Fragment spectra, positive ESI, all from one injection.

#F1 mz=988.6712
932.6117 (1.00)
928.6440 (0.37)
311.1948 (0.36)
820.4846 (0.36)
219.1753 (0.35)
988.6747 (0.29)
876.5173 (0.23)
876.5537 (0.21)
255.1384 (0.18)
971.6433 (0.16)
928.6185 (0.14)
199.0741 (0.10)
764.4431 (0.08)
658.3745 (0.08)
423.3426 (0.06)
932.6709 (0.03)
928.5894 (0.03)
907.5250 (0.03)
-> Mass differences fit NH3 to 971.6433, C4H8 to 932.6117. No confident formula. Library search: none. It comes off at 489 s.

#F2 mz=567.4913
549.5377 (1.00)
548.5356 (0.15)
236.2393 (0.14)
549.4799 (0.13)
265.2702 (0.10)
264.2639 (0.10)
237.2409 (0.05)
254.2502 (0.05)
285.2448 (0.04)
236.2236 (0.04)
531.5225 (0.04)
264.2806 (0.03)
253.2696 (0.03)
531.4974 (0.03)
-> Ion formula probably C35H67O5+. This scan alone may not settle the call. Some main peaks are unassigned, so the spectrum may be mixed. It comes off at 453 s.

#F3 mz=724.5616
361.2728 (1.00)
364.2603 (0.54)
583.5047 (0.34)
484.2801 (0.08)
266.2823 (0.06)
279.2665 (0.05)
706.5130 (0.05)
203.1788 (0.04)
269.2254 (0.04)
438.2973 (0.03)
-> Tentative formulas, best first: C42H79NO6P+, score 0.51. Assuming C42H79NO6P+: assigned ions: 583.5047 C39H67O3+, 484.2801 C25H43NO6P+, 361.2728 C23H37O3+, 279.2665 C19H35O+, 266.2823 C18H36N+, 203.1788 C15H23+. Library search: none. It comes off at 401 s.

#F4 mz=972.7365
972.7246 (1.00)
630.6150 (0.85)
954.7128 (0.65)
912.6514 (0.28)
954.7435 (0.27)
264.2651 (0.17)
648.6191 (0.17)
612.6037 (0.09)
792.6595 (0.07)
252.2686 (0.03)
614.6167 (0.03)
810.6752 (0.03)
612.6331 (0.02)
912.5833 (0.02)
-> Ion formula probably C54H102NO13+. This scan alone may not settle the call. It comes off at 461 s.

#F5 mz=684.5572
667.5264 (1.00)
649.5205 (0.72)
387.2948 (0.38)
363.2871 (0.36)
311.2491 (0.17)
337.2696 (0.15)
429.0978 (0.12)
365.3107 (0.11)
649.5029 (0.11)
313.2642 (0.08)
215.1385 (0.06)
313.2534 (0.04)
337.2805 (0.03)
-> Likely inorganic or metal-containing ion. It comes off at 444 s.

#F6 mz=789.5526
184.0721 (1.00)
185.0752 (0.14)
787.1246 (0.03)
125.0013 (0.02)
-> A weak lead: SM 40:8;O3, C45H77N2O7P, [M+H]+. It comes off at 445 s.
Peak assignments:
184.0721 = C5H15NO4P+

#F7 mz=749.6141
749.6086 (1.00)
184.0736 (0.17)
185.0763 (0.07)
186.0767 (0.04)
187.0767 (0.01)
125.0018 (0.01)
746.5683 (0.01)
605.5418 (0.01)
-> Tentative formulas, best first: C41H86N2O7P+, score 0.19. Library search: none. It comes off at 424 s.

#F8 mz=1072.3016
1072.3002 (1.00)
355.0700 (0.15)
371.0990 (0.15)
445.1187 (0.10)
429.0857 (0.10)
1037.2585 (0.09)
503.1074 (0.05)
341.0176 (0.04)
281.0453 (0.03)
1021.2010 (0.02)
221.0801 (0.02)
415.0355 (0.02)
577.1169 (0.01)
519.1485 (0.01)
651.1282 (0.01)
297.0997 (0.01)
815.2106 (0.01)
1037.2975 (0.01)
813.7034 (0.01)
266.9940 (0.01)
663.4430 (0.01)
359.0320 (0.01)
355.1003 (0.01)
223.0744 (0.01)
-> Likely siloxane background ion. It comes off at 464 s.

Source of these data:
Species: Homo sapiens
Time: visit 3
Material: plasma
Clinical group: metabolic syndrome
Study: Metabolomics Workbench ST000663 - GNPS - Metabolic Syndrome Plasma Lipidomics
Keywords: Metabolomics Workbench, ST000663, MS analysis
Accession: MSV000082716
